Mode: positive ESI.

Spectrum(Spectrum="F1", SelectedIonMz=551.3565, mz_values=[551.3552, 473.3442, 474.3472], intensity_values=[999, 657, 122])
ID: Ion formula probably C29H52NaO8+. Elutes at 512 s.

Spectrum(Spectrum="F2", SelectedIonMz=427.3893, mz_values=[324.3263, 311.2926, 325.3297], intensity_values=[999, 271, 262], ann=["C21H42NO+ (loss of C4H9NO2)", "C20H39O2+ (loss of C5H12N2O)", ""])
ID: Tentatively carboxymethyl-dimethyl-[3-(octadecanoylamino)propyl]azanium, CCCCCCCCCCCCCCCCCC(=O)NCCC[N+](C)(C)CC(=O)[O-] or a related isomer (C25H50N2O3, [M+H]+). Confidence 0.53. Elutes at 516 s.
Possible structures for C25H50N2O3 [M+H]+ (probability): carboxymethyl-dimethyl-[3-(octadecanoylamino)propyl]azanium, CCCCCCCCCCCCCCCCCC(=O)NCCC[N+](C)(C)CC(=O)[O-] (53%) | other (47%)

Spectrum(Spectrum="F3", SelectedIonMz=400.3774, mz_values=[311.2942, 312.2980, 400.3766, 341.3024], intensity_values=[999, 203, 178, 51], ann=["C20H39O2+ (loss of C4H11NO)", "", "C24H50NO3+ (precursor)", "C21H41O3+ (loss of C3H9N)"])
ID: Tentatively 2-hydroxyethyl-dimethyl-(2-octadecanoyloxyethyl)azanium, CCCCCCCCCCCCCCCCCC(=O)OCC[N+](C)(C)CCO or a related isomer (C24H50NO3, [M]+). Confidence 0.59. Elutes at 525 s.
Possible structures for C24H50NO3 [M]+ (probability): 2-hydroxyethyl-dimethyl-(2-octadecanoyloxyethyl)azanium, CCCCCCCCCCCCCCCCCC(=O)OCC[N+](C)(C)CCO (59%) | other (41%)

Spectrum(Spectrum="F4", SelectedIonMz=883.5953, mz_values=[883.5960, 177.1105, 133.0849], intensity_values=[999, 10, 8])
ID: Ion formula probably C43H88NaO16+. This ion alone may not settle the call. Confidence 0.63. Elutes at 540 s.

Spectrum(Spectrum="F5", SelectedIonMz=834.6145, mz_values=[133.0857, 177.1119, 834.6140, 183.2107, 315.2870, 817.5871, 271.2626, 818.5870, 353.2159, 117.0913, 221.1380, 265.1628, 227.2367, 113.1317], intensity_values=[999, 782, 755, 218, 215, 189, 179, 134, 130, 125, 125, 124, 112, 105], ann=["", "", "C41H88NO15+ (precursor)", "C13H27+", "C19H39O3+", "C41H85O15+ (loss of NH3)", "C17H35O2+", "C40H84NO15+ (loss of CH4)", "C16H33O8+", "C6H13O2+", "C10H21O5+", "C12H25O6+", "C15H31O+", "C8H17+"])
ID: Ion formula probably C41H88NO15+. Confidence 0.56. Elutes at 541 s.
Possible structures for C41H84O15 [M+NH4]+ (probability): CCCCCCCCCCCCCOCCOCCOCCOCCOCCOCCOCCOCCOCCOCCOCCOCCOCCOCCO (33%) | CC(C)CCCCCCCCCCOCCOCCOCCOCCOCCOCCOCCOCCOCCOCCOCCOCCOCCOCCO (8%) | other (59%)

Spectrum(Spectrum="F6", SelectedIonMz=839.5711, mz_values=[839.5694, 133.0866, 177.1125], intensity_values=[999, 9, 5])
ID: C41H84NaO15+; most likely C41H84O15 as [M+Na]+. No structure assigned. Confidence 0.71. Elutes at 542 s.
Possible structures for C41H84O15 [M+Na]+ (probability): CCCCCCCCCCCCCOCCOCCOCCOCCOCCOCCOCCOCCOCCOCCOCCOCCOCCOCCO (47%) | CC(C)CCCCCCCCCCOCCOCCOCCOCCOCCOCCOCCOCCOCCOCCOCCOCCOCCOCCO (5%) | other (48%)

Spectrum(Spectrum="F7", SelectedIonMz=790.5891, mz_values=[133.0863, 177.1123, 790.5866, 183.2100, 271.2618, 117.0898, 773.5601, 221.1382, 774.5611, 315.2880, 227.2351, 265.1637, 134.0886, 309.1886], intensity_values=[999, 901, 671, 308, 307, 269, 248, 201, 162, 156, 134, 128, 117, 117], ann=["", "", "C39H84NO14+ (precursor)", "C13H27+", "C17H35O2+", "C6H13O2+", "C39H81O14+ (loss of NH3)", "C10H21O5+", "C38H80NO14+ (loss of CH4)", "C19H39O3+", "C15H31O+", "C12H25O6+", "", "C14H29O7+"])
ID: Ion formula probably C39H84NO14+. Confidence 0.67. Elutes at 543 s.
Possible structures for C39H80O14 [M+NH4]+ (probability): CCCCCCCCCCCCCOCCOCCOCCOCCOCCOCCOCCOCCOCCOCCOCCOCCOCCO (22%) | CC(C)CCCCCCCCCCOCCOCCOCCOCCOCCOCCOCCOCCOCCOCCOCCOCCOCCO (4%) | other (74%)

Spectrum(Spectrum="F8", SelectedIonMz=746.5621, mz_values=[133.0858, 177.1117, 746.5593, 729.5358, 271.2631, 221.1378, 315.2871, 183.2118, 265.1630, 117.0908, 385.1763, 175.0964, 227.2344, 309.1887], intensity_values=[999, 655, 586, 270, 263, 262, 258, 183, 155, 137, 128, 122, 113, 105], ann=["", "", "C37H80NO13+ (precursor)", "C37H77O13+ (loss of NH3)", "C17H35O2+", "C10H21O5+", "C19H39O3+", "C13H27+", "C12H25O6+", "C6H13O2+", "", "C8H15O4+", "C15H31O+", "C14H29O7+"])
ID: Ion formula probably C37H80NO13+. Confidence 0.53. Elutes at 544 s.
Possible structures for C37H76O13 [M+NH4]+ (probability): CCCCCCCCCCCCCOCCOCCOCCOCCOCCOCCOCCOCCOCCOCCOCCOCCO (28%) | CC(C)CCCCCCCCCCOCCOCCOCCOCCOCCOCCOCCOCCOCCOCCOCCOCCO (4%) | CCCCCCC(CCCCC)COCCOCCOCCOCCOCCOCCOCCOCCOCCOCCOCCOCCO (3%) | other (65%)

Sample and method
Species named by the depositors: Homo sapiens
MS platform: maXis
Run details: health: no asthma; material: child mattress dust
Dataset: Mattress Dust
Accession: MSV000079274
